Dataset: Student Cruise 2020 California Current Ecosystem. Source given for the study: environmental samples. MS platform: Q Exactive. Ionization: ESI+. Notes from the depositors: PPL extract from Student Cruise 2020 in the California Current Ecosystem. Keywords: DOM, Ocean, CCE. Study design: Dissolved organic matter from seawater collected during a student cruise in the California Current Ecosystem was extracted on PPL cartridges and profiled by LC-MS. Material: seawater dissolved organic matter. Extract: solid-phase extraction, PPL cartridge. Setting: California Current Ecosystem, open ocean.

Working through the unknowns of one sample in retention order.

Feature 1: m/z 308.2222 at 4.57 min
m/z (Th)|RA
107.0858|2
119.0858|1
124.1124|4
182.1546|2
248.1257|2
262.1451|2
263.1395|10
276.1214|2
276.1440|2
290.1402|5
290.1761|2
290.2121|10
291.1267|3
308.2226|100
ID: The ion is C18H30NO3+.
Peak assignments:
  107.0858 = C8H11+
  119.0858 = C9H11+
  124.1124 = C8H14N+
  182.1546 = C11H20NO+
  290.2121 = C18H28NO2+ loss of H2O
  308.2226 = precursor

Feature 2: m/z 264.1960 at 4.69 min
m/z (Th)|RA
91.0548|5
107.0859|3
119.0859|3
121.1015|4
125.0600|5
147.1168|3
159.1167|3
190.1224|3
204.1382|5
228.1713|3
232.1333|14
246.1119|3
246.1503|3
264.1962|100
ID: Ion C16H26NO2+, likely [M+H]+ of C16H25NO2; structure open.
Peak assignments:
  91.0548 = C7H7+
  107.0859 = C8H11+
  119.0859 = C9H11+
  121.1015 = C9H13+
  125.0600 = C7H9O2+
  147.1168 = C11H15+
  159.1167 = C12H15+
  190.1224 = C12H16NO+ loss of C4H10O
  204.1382 = C13H18NO+ loss of C3H8O
  264.1962 = precursor

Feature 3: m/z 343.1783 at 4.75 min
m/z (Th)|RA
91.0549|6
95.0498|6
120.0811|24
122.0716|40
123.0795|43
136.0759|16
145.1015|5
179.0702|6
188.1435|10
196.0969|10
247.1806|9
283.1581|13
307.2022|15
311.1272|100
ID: Precursor loses HCl to 307.2022, C2H4O2 to 283.1581. Fragments with one fitting formula: 136.0759 C8H10NO+, 122.0716 C6H8N3+, 120.0811 C8H10N+, 95.0498 C6H7O+, 91.0549 C7H7+. Often a marker: 136.0759 (tyrosine immonium), 120.0811 (phenylalanine immonium); isomers are possible. No confident formula. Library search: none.

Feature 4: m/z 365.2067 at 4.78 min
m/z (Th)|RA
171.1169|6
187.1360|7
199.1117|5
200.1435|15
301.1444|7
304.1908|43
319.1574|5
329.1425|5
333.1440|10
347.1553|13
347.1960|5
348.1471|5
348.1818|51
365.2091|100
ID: Precursor loses NH3 to 348.1818, H2O to 347.1960. Formula candidates: C19H29N2O5+ (score 0.95, explains 58%). If right, neutral C19H28N2O5, [M+H]+. Assuming C19H29N2O5+: peaks explained: 348.1818 C19H26NO5+, 304.1908 C18H26NO3+, 301.1444 C18H21O4+, 200.1435 C14H18N+, 199.1117 C14H15O+, 171.1169 C13H15+. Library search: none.

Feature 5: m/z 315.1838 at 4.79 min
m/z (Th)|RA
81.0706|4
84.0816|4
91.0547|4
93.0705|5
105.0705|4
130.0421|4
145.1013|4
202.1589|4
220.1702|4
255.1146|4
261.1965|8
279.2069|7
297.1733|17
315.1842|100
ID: Precursor loses H2O to 297.1733, HCl to 279.2069. Fragments with one fitting formula: 105.0705 C8H9+, 93.0705 C7H9+, 91.0547 C7H7+, 81.0706 C6H9+. Often a marker: 91.0547 (benzyl or tropylium); isomers are possible. No confident formula. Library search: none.

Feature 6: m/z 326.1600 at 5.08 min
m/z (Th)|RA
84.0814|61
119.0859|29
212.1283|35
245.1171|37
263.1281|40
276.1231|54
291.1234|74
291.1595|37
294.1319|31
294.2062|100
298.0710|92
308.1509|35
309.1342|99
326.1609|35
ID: The ion is C16H24NO6+.
Peak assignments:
  119.0859 = C9H11+
  212.1283 = C11H18NO3+
  245.1171 = C15H17O3+ loss of CH7NO3
  263.1281 = C15H19O4+ loss of CH5NO2
  276.1231 = C15H18NO4+ loss of CH6O2
  291.1234 = C16H19O5+ loss of H2O + NH3
  308.1509 = C16H22NO5+ loss of H2O
  309.1342 = C16H21O6+ loss of NH3
  326.1609 = precursor

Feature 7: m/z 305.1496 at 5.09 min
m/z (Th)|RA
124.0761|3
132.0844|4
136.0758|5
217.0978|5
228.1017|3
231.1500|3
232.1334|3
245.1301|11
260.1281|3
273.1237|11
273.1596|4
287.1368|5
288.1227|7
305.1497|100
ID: Ion C16H21N2O4+, likely [M+H]+ of C16H20N2O4; structure open.
Peak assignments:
  124.0761 = C7H10NO+
  136.0758 = C8H10NO+
  217.0978 = C12H13N2O2+ loss of C4H8O2
  228.1017 = C14H14NO2+ loss of C2H7NO2
  231.1500 = C14H19N2O+ loss of C2H2O3
  232.1334 = C14H18NO2+ loss of C2H3NO2
  245.1301 = C14H17N2O2+ loss of C2H4O2
  260.1281 = C15H18NO3+ loss of CH3NO
  273.1237 = C15H17N2O3+ loss of CH4O
  305.1497 = precursor

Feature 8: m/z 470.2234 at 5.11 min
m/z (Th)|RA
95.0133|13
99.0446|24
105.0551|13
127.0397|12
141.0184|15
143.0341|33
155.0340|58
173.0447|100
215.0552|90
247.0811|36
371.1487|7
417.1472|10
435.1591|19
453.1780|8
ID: Tentative composition C19H36NO12+.
Peak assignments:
  95.0133 = C5H3O2+
  99.0446 = C5H7O2+
  105.0551 = C4H9O3+
  127.0397 = C6H7O3+
  141.0184 = C6H5O4+
  143.0341 = C6H7O4+
  155.0340 = C7H7O4+
  173.0447 = C7H9O5+
  215.0552 = C9H11O6+
  247.0811 = C10H15O7+

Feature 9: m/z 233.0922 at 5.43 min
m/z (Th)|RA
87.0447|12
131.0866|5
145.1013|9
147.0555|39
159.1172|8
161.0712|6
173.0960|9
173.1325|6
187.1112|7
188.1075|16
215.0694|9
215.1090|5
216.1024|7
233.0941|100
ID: Ion C12H13N2O3+, likely [M+H]+ of C12H12N2O3; structure open. A better scan would help confirm this.
Possible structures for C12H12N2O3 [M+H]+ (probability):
  21% methyl 3-(4-oxoquinazolin-3-yl)propanoate, COC(=O)CCn1cnc2ccccc2c1=O
  79% other
Peak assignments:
  87.0447 = C4H7O2+
  131.0866 = C10H11+
  147.0555 = C8H7N2O+ loss of C4H6O2
  161.0712 = C9H9N2O+ loss of C3H4O2
  233.0941 = precursor

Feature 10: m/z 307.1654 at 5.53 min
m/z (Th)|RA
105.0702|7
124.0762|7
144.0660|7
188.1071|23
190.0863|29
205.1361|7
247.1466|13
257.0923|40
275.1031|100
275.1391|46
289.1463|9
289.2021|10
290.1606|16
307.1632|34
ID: Tentative composition C16H23N2O4+. This ion alone may not settle the call.

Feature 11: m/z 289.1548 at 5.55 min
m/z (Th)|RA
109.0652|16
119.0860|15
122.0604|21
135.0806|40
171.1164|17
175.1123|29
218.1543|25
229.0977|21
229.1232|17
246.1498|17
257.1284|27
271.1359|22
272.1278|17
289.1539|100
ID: Precursor loses CH4O to 257.1284, HNCO to 246.1498. Fragments with one fitting formula: 135.0806 C9H11O+, 122.0604 C7H8NO+, 119.0860 C9H11+, 109.0652 C7H9O+. No confident formula. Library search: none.

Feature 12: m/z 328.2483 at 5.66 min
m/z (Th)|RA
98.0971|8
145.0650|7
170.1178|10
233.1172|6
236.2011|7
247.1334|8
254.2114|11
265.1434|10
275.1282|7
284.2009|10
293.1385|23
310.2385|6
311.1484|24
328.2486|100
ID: Tentative composition C18H34NO4+.

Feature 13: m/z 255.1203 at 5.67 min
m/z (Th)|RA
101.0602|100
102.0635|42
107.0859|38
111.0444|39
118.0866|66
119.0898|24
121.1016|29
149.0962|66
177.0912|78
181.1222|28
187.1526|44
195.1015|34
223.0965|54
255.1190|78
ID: Fragments with one fitting formula: 118.0866 C5H12NO2+, 101.0602 C5H9O2+. No confident formula. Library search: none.

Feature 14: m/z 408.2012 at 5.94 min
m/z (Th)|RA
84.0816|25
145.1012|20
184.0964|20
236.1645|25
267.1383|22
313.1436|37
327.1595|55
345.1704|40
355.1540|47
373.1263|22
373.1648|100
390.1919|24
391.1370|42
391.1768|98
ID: Precursor loses NH3 to 391.1768, H2O to 390.1919, H2O + NH3 to 373.1648. Formula candidates: C21H30NO7+ (score 0.81, explains 78%). Assuming C21H30NO7+: peaks explained: 391.1768 C21H27O7+, 390.1919 C21H28NO6+, 373.1648 C21H25O6+, 355.1540 C21H23O5+, 345.1704 C20H25O5+, 327.1595 C20H23O4+, 313.1436 C19H21O4+, 267.1383 C18H19O2+, 236.1645 C14H22NO2+. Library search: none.

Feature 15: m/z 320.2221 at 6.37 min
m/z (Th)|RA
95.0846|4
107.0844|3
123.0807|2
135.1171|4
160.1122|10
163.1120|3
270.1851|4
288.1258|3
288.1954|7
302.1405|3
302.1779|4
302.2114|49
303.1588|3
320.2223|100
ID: Ion C19H30NO3+, likely [M+H]+ of C19H29NO3; structure open.

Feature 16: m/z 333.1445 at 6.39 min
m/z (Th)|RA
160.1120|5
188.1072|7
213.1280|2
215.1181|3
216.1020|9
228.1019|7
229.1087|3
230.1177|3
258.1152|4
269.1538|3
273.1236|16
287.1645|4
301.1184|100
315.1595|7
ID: Ion C17H21N2O5+, likely [M+H]+ of C17H20N2O5; structure open.
Peak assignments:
  160.1120 = C11H14N+
  188.1072 = C12H14NO+
  216.1020 = C13H14NO2+
  228.1019 = C14H14NO2+
  273.1236 = C15H17N2O3+ loss of C2H4O2
  301.1184 = C16H17N2O4+ loss of CH4O

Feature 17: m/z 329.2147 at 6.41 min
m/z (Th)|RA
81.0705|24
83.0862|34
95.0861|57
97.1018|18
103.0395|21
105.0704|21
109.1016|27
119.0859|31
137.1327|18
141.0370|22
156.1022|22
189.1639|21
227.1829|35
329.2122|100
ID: Fragments with one fitting formula: 137.1327 C10H17+, 119.0859 C9H11+, 109.1016 C8H13+, 105.0704 C8H9+, 103.0395 C4H7O3+, 97.1018 C7H13+, 95.0861 C7H11+, 83.0862 C6H11+, 81.0705 C6H9+. No confident formula. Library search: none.

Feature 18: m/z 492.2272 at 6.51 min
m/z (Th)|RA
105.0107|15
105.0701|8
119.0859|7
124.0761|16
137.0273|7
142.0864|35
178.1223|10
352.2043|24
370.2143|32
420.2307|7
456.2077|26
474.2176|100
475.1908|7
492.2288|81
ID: Precursor loses H2O to 474.2176, 2 H2O to 456.2077. Fragments with one fitting formula: 142.0864 C7H12NO2+, 124.0761 C7H10NO+, 119.0859 C9H11+, 105.0701 C8H9+. Formula candidates: C31H30N3O3+ (score 0.18, explains 83%). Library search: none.

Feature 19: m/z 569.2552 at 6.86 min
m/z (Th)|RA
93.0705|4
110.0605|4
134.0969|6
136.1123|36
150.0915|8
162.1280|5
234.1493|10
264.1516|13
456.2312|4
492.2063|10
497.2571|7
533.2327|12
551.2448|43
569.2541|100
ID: Tentative composition C36H33N4O3+.
Peak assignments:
  93.0705 = C7H9+
  110.0605 = C6H8NO+
  134.0969 = C9H12N+
  136.1123 = C9H14N+
  150.0915 = C9H12NO+
  162.1280 = C11H16N+
  234.1493 = C14H20NO2+
  264.1516 = C19H20O+•
  551.2448 = C36H31N4O2+ loss of H2O
  569.2541 = precursor

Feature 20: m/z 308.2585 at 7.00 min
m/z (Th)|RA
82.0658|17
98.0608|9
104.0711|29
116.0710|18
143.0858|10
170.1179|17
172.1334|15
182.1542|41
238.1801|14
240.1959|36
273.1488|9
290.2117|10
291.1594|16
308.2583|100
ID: Tentative composition C19H34NO2+. A better scan would help confirm this.
Peak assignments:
  82.0658 = C5H8N+
  98.0608 = C5H8NO+
  104.0711 = C4H10NO2+
  116.0710 = C5H10NO2+
  143.0858 = C11H11+
  170.1179 = C9H16NO2+
  172.1334 = C9H18NO2+
  182.1542 = C11H20NO+
  238.1801 = C14H24NO2+ loss of C5H10
  240.1959 = C14H26NO2+ loss of C5H8
  308.2583 = precursor

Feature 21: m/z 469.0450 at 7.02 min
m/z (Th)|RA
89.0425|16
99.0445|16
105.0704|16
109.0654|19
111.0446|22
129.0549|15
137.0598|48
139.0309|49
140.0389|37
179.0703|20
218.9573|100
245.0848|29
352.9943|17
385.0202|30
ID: Fragments with one fitting formula: 129.0549 C6H9O3+, 111.0446 C6H7O2+, 109.0654 C7H9O+, 105.0704 C8H9+, 99.0445 C5H7O2+. No confident formula. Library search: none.

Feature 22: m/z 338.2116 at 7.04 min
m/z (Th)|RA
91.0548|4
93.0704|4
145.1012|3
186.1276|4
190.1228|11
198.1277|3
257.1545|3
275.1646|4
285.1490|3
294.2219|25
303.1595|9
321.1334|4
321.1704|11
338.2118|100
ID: Ion C22H28NO2+, likely [M+H]+ of C22H27NO2; structure open.
Peak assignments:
  91.0548 = C7H7+
  93.0704 = C7H9+
  186.1276 = C13H16N+
  190.1228 = C12H16NO+
  198.1277 = C14H16N+
  257.1545 = C17H21O2+ loss of C5H7N
  294.2219 = C21H28N+ loss of CO2
  338.2118 = precursor

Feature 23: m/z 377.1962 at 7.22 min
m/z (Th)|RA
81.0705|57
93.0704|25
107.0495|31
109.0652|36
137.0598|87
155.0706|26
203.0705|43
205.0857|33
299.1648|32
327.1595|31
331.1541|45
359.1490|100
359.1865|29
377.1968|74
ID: The ion is C21H29O6+. Possibly formed in the source.
Peak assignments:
  81.0705 = C6H9+
  93.0704 = C7H9+
  107.0495 = C7H7O+
  109.0652 = C7H9O+
  137.0598 = C8H9O2+
  155.0706 = C8H11O3+
  203.0705 = C12H11O3+
  205.0857 = C12H13O3+
  299.1648 = C19H23O3+ loss of C2H6O3
  327.1595 = C20H23O4+ loss of CH6O2
  331.1541 = C19H23O5+ loss of C2H6O
  359.1865 = C21H27O5+ loss of H2O
  377.1968 = precursor

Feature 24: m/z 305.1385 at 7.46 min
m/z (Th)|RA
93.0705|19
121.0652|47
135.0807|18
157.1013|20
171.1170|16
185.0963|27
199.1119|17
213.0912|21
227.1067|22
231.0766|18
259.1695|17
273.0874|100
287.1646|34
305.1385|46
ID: The ion is C17H21O5+.
Peak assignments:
  93.0705 = C7H9+
  121.0652 = C8H9O+
  135.0807 = C9H11O+
  157.1013 = C12H13+
  171.1170 = C13H15+
  185.0963 = C13H13O+
  199.1119 = C14H15O+
  213.0912 = C14H13O2+ loss of C3H8O3
  227.1067 = C15H15O2+ loss of C2H6O3
  305.1385 = precursor

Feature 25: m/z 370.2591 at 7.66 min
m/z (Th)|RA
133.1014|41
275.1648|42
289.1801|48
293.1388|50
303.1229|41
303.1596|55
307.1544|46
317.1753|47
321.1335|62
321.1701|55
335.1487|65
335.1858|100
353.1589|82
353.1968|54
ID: Ion C20H36NO5+, likely [M+NH4]+ of C20H32O5; structure open. Much of the strong signal is not assigned to this ion.

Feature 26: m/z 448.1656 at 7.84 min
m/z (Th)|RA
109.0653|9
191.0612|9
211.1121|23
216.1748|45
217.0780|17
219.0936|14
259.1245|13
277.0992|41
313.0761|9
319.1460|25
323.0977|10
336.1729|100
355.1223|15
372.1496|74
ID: Fragments with one fitting formula: 109.0653 C7H9O+. No confident formula. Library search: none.

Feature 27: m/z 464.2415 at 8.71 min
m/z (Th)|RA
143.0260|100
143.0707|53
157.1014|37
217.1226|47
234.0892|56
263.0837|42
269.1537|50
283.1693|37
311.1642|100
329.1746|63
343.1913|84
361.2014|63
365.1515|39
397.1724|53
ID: Fragments with one fitting formula: 157.1014 C12H13+, 143.0707 C7H11O3+. No confident formula. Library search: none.

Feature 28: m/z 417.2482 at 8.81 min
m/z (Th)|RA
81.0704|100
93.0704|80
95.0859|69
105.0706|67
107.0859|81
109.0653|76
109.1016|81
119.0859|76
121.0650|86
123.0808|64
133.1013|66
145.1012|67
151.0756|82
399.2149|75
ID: Tentative composition C21H37O8+.
Peak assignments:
  81.0704 = C6H9+
  93.0704 = C7H9+
  95.0859 = C7H11+
  105.0706 = C8H9+
  107.0859 = C8H11+
  109.0653 = C7H9O+
  109.1016 = C8H13+
  119.0859 = C9H11+
  121.0650 = C8H9O+
  123.0808 = C8H11O+
  151.0756 = C9H11O2+

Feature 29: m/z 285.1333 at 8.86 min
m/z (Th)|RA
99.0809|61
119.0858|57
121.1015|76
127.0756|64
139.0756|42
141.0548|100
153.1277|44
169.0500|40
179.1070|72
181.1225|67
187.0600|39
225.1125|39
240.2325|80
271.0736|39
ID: Ion C14H21O6+, likely [M+H]+ of C14H20O6; structure open.
Peak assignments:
  99.0809 = C6H11O+
  119.0858 = C9H11+
  121.1015 = C9H13+
  127.0756 = C7H11O2+
  139.0756 = C8H11O2+
  141.0548 = C7H9O3+
  153.1277 = C10H17O+
  169.0500 = C8H9O4+
  179.1070 = C11H15O2+
  181.1225 = C11H17O2+
  187.0600 = C8H11O5+ loss of C6H10O
  225.1125 = C12H17O4+ loss of C2H4O2
